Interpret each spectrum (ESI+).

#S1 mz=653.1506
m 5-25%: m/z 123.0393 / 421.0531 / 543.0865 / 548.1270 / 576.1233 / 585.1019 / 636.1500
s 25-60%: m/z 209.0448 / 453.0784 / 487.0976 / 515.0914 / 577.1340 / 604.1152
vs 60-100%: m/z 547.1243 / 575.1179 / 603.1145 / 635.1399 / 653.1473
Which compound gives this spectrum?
Best ion formula, uncertain: C32H29O15+. RT 287 s.

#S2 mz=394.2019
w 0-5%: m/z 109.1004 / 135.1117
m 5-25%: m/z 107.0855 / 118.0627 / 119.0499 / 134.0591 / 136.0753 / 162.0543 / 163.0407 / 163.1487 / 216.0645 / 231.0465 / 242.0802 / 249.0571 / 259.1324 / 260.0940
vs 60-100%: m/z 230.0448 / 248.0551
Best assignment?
Best ion formula, uncertain: C24H28NO4+. This scan alone may not settle the call. RT 292 s.

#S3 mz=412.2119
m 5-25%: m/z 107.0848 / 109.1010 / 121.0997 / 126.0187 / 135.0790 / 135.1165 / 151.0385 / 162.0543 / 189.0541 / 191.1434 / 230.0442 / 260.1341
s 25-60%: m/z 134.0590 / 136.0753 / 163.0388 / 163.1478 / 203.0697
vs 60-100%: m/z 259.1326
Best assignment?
Best ion formula, uncertain: C24H30NO5+. RT 292 s.
Fragment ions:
  107.0848 C8H11+
  109.1010 C8H13+
  121.0997 C9H13+
  126.0187 C5H4NO3+
  134.0590 C8H8NO+
  135.0790 C9H11O+
  135.1165 C10H15+
  136.0753 C8H10NO+
  151.0385 C8H7O3+
  162.0543 C9H8NO2+
  163.0388 C9H7O3+
  163.1478 C12H19+
  189.0541 C11H9O3+
  203.0697 C12H11O3+
  230.0442 C12H8NO4+
  259.1326 C16H19O3+

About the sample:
Organism: Penicillium philippinense
MS platform: impact HD
Preparation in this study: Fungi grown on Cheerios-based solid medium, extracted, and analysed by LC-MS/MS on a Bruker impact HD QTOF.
Material: fungal culture extract
Medium: Cheerios-based medium
Data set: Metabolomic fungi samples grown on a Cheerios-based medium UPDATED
Tags: Metabolomic, fungi, Microbes, Cheerios
MassIVE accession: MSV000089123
